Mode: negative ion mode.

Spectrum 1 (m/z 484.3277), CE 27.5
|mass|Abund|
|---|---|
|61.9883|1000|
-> Tentative composition C26H46NO7-. (p = 0.86).

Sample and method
Source given for the study: Arundina graminifolia
MS platform: Q Exactive
Dataset: Reference metabolome of Arundina graminifolia, several tissues, redundant spectra removed
